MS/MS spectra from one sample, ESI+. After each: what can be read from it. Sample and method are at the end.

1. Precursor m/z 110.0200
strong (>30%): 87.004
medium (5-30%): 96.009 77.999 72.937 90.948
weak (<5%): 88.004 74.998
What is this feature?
Likely magnesium adduct ion: MgC2H4N3O+. Retention time: 11.7 min.

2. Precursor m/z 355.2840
strong (>30%): 81.070 [C6H9+] 95.085 [C7H11+] 245.226 [C18H29+] 109.101 [C8H13+] 263.237 [C18H31O+ (C3H8O3 lost)] 121.101 [C9H13+] 337.273 [C21H37O3+ (H2O lost)] 123.117 [C9H15+] 83.086 [C6H11+]
medium (5-30%): 93.070 [C7H9+] 107.085 [C8H11+] 97.101 [C7H13+] 133.101 [C10H13+] 135.117 [C10H15+] 161.132 [C12H17+] 79.054 [C6H7+] 149.132 [C11H17+] 163.148 [C12H19+] 147.117 [C11H15+] 119.086 [C9H11+] 91.054 [C7H7+] 175.148 [C13H19+]
Identity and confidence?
C21H39O4+; most likely C21H38O4 as [M+H]+. No structure assigned. Retention time: 12.3 min.

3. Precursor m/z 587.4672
strong (>30%): 587.467 [C37H63O5+ (precursor)] 81.070 [C6H9+] 95.086 [C7H11+] 93.070 [C7H9+]
medium (5-30%): 121.101 [C9H13+] 105.070 [C8H9+] 107.085 [C8H11+] 109.101 [C8H13+] 133.101 [C10H13+] 119.086 [C9H11+] 135.117 [C10H15+] 79.054 [C6H7+] 147.117 [C11H15+] 569.456 [C37H61O4+ (H2O lost)] 145.101 [C11H13+] 159.117 [C12H15+] 131.086 [C10H11+] 173.133 [C13H17+] 91.054 [C7H7+] 161.133 [C12H17+] 123.117 [C9H15+] 309.243 [C19H33O3+]
What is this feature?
Tentative composition C37H63O5+. Retention time: 12.4 min.

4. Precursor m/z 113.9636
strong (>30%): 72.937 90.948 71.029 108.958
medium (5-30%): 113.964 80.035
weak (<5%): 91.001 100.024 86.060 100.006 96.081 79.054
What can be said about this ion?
Likely iron adduct ion: FeC2H4NO+. Retention time: 11.4 min.

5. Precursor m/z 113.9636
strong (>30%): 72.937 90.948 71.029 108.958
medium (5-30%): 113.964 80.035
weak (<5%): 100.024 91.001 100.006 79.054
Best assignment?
Likely iron adduct ion: FeC2H4NO+. Retention time: 11.1 min.

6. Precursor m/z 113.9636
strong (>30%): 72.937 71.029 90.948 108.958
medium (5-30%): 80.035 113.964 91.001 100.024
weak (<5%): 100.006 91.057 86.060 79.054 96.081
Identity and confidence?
Likely iron adduct ion: FeC2H4NO+. Retention time: 11.6 min.

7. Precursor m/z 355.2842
strong (>30%): 95.086 [C7H11+] 81.070 [C6H9+] 245.226 [C18H29+] 263.237 [C18H31O+ (C3H8O3 lost)] 109.101 [C8H13+] 337.273 [C21H37O3+ (H2O lost)] 93.070 [C7H9+] 121.101 [C9H13+] 83.086 [C6H11+] 97.101 [C7H13+]
medium (5-30%): 123.117 [C9H15+] 107.086 [C8H11+] 135.117 [C10H15+] 149.133 [C11H17+] 161.133 [C12H17+] 133.101 [C10H13+] 163.148 [C12H19+] 79.054 [C6H7+] 91.054 [C7H7+] 147.117 [C11H15+] 175.148 [C13H19+] 119.086 [C9H11+]
Which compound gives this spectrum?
C21H39O4+; most likely C21H38O4 as [M+H]+. No structure assigned. Retention time: 11.6 min.

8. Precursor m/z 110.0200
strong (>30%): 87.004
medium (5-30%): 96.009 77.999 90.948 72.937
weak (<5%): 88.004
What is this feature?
Likely magnesium adduct ion: MgC2H4N3O+. Retention time: 11.1 min.

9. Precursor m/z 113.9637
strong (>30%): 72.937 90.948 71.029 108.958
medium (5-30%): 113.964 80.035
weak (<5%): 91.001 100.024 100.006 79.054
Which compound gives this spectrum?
Likely iron adduct ion: FeC2H4NO+. Retention time: 10.9 min.

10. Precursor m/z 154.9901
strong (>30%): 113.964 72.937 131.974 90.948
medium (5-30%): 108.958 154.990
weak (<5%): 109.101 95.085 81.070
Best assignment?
Likely inorganic or metal-containing ion. Retention time: 11.1 min.

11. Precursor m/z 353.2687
strong (>30%): 81.070 [C6H9+] 261.221 [C18H29O+ (C3H8O3 lost)] 95.086 [C7H11+] 93.070 [C7H9+] 79.054 [C6H7+] 107.086 [C8H11+] 121.101 [C9H13+] 135.117 [C10H15+] 243.211 [C18H27+] 109.101 [C8H13+] 131.086 [C10H11+]
medium (5-30%): 149.133 [C11H17+] 145.101 [C11H13+] 173.132 [C13H17+] 91.054 [C7H7+] 163.148 [C12H19+] 105.070 [C8H9+] 119.086 [C9H11+] 159.117 [C12H15+] 147.117 [C11H15+] 123.117 [C9H15+] 133.101 [C10H13+]
What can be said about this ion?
A weak lead: MG 18:3, C21H36O4, [M+H]+. Retention time: 11.6 min.

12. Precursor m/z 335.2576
strong (>30%): 335.258 [C21H35O3+ (precursor)] 209.019 81.070 [C6H9+] 95.085 [C7H11+] 93.070 [C7H9+] 109.101 [C8H13+]
medium (5-30%): 107.086 [C8H11+] 79.054 [C6H7+] 121.101 [C9H13+] 135.117 [C10H15+] 123.080 [C8H11O+] 288.975 91.054 [C7H7+] 105.070 [C8H9+] 119.085 [C9H11+] 261.222 [C18H29O+ (C3H6O2 lost)] 131.086 [C10H11+] 243.211 [C18H27+ (C3H8O3 lost)] 149.133 [C11H17+] 133.101 [C10H13+] 159.117 [C12H15+] 145.101 [C11H13+]
Best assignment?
The ion is C21H35O3+. Retention time: 11.9 min.

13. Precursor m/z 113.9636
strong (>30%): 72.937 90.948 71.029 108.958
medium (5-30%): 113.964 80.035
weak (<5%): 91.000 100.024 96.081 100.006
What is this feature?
Likely iron adduct ion: FeC2H4NO+. Retention time: 11.3 min.

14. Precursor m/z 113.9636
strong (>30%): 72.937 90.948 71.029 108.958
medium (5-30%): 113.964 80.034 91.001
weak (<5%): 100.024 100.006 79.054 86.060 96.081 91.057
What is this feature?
Likely iron adduct ion: FeC2H4NO+. Retention time: 11.8 min.

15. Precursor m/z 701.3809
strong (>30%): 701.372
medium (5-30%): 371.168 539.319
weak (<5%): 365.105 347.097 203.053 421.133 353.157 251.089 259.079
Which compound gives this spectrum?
No formula scored well. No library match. Retention time: 11.7 min.

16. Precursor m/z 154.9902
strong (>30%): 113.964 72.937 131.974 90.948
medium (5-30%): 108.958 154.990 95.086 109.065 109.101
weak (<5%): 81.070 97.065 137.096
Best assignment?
Likely inorganic or metal-containing ion. Retention time: 11.9 min.

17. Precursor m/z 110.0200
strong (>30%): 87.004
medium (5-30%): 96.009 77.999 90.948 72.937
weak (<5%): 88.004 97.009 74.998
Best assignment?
Likely magnesium adduct ion: MgC2H4N3O+. Retention time: 11.9 min.

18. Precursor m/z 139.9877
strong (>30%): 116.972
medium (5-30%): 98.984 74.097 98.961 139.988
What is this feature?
Likely inorganic or metal-containing ion. Retention time: 11.2 min.

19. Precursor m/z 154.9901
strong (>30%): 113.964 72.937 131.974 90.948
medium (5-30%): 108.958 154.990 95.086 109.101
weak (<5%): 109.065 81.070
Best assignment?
Likely inorganic or metal-containing ion. Retention time: 11.5 min.

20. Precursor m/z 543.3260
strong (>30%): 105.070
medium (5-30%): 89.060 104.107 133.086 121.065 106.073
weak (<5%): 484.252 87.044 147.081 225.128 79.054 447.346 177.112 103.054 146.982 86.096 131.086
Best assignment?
Small ions: 133.086 C6H13O3+, 121.065 C8H9O+, 105.070 C8H9+, 104.107 C5H14NO+, 89.060 C4H9O2+. Commonly read as 89.060 (polyethylene glycol unit), though other structures fit. Tentative formulas, best first: C27H47N2O9+, score 0.19. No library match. Retention time: 12.2 min.

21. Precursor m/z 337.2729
strong (>30%): 337.273 [C21H37O3+ (precursor)] 81.070 [C6H9+] 95.086 [C7H11+] 109.101 [C8H13+]
medium (5-30%): 83.086 [C6H11+] 93.070 [C7H9+] 123.117 [C9H15+] 263.237 [C18H31O+ (C3H6O2 lost)] 97.101 [C7H13+] 121.101 [C9H13+] 79.054 [C6H7+] 107.085 [C8H11+] 245.226 [C18H29+ (C3H8O3 lost)] 119.086 [C9H11+] 133.101 [C10H13+] 135.117 [C10H15+] 91.054 [C7H7+] 147.117 [C11H15+] 105.070 [C8H9+] 149.133 [C11H17+] 137.133 [C10H17+]
weak (<5%): 163.148 [C12H19+]
Identity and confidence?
A weak lead: MG 18:2, C21H38O4, [M+H-H2O]+. Retention time: 12.3 min.

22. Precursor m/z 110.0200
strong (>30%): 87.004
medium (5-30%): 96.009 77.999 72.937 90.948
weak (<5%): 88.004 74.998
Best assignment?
Likely magnesium adduct ion: MgC2H4N3O+. Retention time: 11.3 min.

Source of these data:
Organism: Solanum lycopersicum
MS platform: Q Exactive
Preparation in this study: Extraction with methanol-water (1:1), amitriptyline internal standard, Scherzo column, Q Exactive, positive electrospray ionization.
Material: Seedling
Extract: methanol-water (1:1)
Method: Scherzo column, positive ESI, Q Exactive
Time: 3 days post planting
Study: Tomato Endophyte Positive Mode
